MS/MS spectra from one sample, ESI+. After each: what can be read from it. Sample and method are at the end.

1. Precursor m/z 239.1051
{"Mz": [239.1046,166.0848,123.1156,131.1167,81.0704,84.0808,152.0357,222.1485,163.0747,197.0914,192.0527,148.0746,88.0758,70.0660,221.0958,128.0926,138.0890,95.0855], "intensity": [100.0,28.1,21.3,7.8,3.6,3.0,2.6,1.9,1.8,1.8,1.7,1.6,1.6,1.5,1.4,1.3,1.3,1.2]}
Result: Best ion formula, uncertain: C8H19N2O4S+. This spectrum alone may not be enough to confirm it. Elutes at 22 s.

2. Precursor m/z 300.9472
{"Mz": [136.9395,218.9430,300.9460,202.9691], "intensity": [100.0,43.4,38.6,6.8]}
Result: Reads as inorganic or metal-containing ion. Elutes at 23 s.

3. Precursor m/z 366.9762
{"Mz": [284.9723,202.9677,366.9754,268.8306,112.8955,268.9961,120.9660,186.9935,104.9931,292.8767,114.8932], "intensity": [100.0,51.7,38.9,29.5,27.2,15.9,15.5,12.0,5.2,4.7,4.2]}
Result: Reads as inorganic or metal-containing ion. Elutes at 24 s.

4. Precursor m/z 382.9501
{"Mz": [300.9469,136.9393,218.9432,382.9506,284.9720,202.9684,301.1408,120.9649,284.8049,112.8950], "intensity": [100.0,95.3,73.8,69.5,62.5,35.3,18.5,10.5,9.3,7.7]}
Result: Reads as inorganic or metal-containing ion. Elutes at 24 s.

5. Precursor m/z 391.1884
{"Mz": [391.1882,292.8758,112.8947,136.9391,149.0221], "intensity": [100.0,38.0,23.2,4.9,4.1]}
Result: Best ion formula, uncertain: C20H32KO5+. This ion alone may not settle the call. Elutes at 24 s.

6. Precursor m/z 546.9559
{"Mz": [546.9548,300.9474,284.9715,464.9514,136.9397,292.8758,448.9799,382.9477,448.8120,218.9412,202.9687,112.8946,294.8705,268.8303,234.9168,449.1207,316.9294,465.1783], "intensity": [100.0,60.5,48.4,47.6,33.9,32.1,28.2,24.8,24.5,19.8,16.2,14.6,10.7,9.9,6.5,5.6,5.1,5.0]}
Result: Reads as inorganic or metal-containing ion. Elutes at 25 s.

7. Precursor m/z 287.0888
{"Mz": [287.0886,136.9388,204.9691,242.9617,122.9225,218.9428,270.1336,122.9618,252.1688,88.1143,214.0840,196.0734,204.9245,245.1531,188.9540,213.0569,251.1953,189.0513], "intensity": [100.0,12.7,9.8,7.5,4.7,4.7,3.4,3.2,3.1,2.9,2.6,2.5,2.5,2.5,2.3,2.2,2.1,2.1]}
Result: No annotation. Elutes at 26 s.

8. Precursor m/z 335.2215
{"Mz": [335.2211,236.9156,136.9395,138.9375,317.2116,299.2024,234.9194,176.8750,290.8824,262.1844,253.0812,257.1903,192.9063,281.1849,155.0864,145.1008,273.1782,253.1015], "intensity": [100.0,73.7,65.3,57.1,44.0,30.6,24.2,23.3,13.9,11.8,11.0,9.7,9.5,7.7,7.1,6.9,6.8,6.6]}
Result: The ion is C20H31O4+. A better scan would help confirm this. Elutes at 26 s.

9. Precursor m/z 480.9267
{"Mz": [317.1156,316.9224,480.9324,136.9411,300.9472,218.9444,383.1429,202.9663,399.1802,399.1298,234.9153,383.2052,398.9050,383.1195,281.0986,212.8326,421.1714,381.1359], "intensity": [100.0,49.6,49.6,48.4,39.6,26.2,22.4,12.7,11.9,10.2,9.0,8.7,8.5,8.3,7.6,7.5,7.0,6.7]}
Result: Reads as inorganic or metal-containing ion. A better scan would help confirm this. Elutes at 27 s.

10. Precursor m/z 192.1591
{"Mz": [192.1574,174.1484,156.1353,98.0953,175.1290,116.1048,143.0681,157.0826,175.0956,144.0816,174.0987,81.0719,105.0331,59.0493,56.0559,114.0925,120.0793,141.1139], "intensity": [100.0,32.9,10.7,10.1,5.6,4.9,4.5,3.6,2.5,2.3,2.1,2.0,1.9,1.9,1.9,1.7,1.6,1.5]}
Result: Mass differences fit H2O to 174.1484. Likely Triisopropanolamine, CC(O)CN(CC(C)O)CC(C)O (C9H21NO3, [M+H]+). Class: Organonitrogen compounds. A better scan would help confirm this. Elutes at 28 s.
Candidates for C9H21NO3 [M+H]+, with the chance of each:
82% Triisopropanolamine, CC(O)CN(CC(C)O)CC(C)O
18% none of these

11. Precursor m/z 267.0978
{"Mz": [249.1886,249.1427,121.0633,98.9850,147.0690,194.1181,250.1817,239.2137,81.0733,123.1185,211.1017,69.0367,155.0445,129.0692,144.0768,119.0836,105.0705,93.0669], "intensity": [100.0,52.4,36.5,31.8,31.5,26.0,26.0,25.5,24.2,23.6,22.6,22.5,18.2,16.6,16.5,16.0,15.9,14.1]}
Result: Small ions: 155.0445 C6H7N2O3+, 129.0692 C10H9+, 105.0705 C8H9+. Elutes at 28 s.

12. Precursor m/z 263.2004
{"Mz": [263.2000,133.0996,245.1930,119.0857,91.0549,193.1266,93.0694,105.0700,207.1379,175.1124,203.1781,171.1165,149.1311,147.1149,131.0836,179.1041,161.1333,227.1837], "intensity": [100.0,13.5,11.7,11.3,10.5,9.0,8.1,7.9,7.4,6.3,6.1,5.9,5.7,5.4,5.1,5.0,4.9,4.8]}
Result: Mass differences fit C4H8 to 207.1379, C2H4O2 to 203.1781. The ion is C17H27O2+. Elutes at 31 s.

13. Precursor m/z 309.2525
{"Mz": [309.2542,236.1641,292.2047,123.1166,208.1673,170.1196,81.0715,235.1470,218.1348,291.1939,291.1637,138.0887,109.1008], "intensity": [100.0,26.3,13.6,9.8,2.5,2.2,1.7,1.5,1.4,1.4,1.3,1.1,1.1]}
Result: Best ion formula, uncertain: C18H33N2O2+. A better scan would help confirm this. Elutes at 31 s.

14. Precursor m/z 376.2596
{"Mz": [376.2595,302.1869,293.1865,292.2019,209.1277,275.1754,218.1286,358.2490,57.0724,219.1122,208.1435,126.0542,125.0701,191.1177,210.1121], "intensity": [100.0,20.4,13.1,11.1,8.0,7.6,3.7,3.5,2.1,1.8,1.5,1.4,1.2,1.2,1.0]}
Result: Mass differences fit H2O to 358.2490. Tentatively CC(C)(C)C(=O)Nc1cc(NC(=O)C(C)(C)C)cc(NC(=O)C(C)(C)C)c1 (C21H33N3O3, [M+H]+). Class: Benzene and substituted derivatives. Elutes at 31 s.
Candidates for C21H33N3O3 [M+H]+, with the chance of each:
70% CC(C)(C)C(=O)Nc1cc(NC(=O)C(C)(C)C)cc(NC(=O)C(C)(C)C)c1
30% none of these

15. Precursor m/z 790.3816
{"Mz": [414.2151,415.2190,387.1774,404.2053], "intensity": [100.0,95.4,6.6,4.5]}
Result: Best ion formula, uncertain: C44H56NO12+. This ion alone may not settle the call. Elutes at 35 s.

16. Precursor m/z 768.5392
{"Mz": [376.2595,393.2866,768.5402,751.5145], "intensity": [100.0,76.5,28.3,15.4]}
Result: Tentatively CC(C)(C)C(=O)Nc1cc(NC(=O)C(C)(C)C)cc(NC(=O)C(C)(C)C)c1 (C21H33N3O3, [2M+NH4]+). This ion alone may not settle the call. Elutes at 43 s.

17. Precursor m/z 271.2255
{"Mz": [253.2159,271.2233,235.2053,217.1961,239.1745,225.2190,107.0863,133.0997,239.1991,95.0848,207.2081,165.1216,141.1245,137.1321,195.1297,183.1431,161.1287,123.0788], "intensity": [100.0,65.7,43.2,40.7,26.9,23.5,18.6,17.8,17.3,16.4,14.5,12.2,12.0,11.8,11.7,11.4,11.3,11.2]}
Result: Mass differences fit CH4O to 239.1991, CH2O2 to 225.2190, CH2O2 + H2O to 207.2081. Small ions: 137.1321 C10H17+, 95.0848 C7H11+. Elutes at 46 s.

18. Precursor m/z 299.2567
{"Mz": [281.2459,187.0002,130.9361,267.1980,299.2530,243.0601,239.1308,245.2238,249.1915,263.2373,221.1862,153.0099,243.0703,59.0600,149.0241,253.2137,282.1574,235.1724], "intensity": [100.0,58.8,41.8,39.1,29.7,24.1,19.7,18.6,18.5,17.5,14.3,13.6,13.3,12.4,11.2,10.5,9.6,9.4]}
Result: Mass differences fit H2O to 281.2459, C2H6O to 253.2137, 3 H2O to 245.2238. Best ion formula, uncertain: C18H35O3+. Elutes at 51 s.

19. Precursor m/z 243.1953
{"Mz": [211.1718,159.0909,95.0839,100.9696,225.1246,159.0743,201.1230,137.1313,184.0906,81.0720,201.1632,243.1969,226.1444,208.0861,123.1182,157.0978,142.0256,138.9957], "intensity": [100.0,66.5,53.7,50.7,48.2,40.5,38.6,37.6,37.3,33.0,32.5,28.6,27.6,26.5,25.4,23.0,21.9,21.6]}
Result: Small ions: 137.1313 C10H17+. Elutes at 54 s.

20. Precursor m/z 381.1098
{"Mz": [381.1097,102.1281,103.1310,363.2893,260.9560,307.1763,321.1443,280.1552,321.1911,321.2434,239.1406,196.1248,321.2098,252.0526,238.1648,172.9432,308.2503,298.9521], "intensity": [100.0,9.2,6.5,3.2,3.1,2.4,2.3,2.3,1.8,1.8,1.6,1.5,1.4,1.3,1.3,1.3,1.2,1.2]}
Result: Best ion formula, uncertain: C20H22KO5+. This ion alone may not settle the call. Elutes at 55 s.

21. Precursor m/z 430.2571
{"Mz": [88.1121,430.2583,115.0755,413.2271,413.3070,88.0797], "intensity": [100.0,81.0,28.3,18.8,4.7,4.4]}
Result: Small ions: 115.0755 C6H11O2+, 88.1121 C5H14N+. Elutes at 55 s.

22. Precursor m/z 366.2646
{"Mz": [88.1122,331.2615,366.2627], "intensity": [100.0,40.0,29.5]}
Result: Best ion formula, uncertain: C21H36NO4+. A better scan would help confirm this. Elutes at 57 s.

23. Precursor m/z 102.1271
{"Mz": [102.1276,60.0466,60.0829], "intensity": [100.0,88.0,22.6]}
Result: Best ion formula, uncertain: C6H16N+. Elutes at 58 s.

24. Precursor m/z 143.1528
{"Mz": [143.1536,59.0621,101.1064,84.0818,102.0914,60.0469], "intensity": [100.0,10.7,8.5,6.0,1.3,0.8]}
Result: Mass differences fit C3H6 to 101.1064. C8H19N2+; most likely C8H18N2 as [M+H]+. No structure assigned. Elutes at 59 s.

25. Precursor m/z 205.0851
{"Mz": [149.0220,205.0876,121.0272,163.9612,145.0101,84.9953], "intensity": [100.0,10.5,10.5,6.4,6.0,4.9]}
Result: Mass differences fit C4H8 to 149.0220. Peaks explained: 149.0220 C8H5O3+, 121.0272 C7H5O2+. Tentatively Monobutyl phthalate, CCCCOC(=O)c1ccccc1C(=O)O (C12H14O4, [M+H-H2O]+). Class: Benzene and substituted derivatives. Elutes at 59 s.
Candidates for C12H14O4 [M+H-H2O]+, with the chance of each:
55% Monobutyl phthalate, CCCCOC(=O)c1ccccc1C(=O)O
45% none of these

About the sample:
Source: Mus musculus
Study design: Macrophages from wild type and RAGE knockout mice were left untreated or exposed to BSA control, palmitate plus oleate, or conditioned media from adipocytes treated with BSA or palmitate plus oleate. The study examines how fatty acids and genotype affect macrophage lipid levels, with 4 replicates per group.
Method: QTOF positive mode
Genotype: RAGE knockout
Material: macrophages
Treatment: BSA (control)
Data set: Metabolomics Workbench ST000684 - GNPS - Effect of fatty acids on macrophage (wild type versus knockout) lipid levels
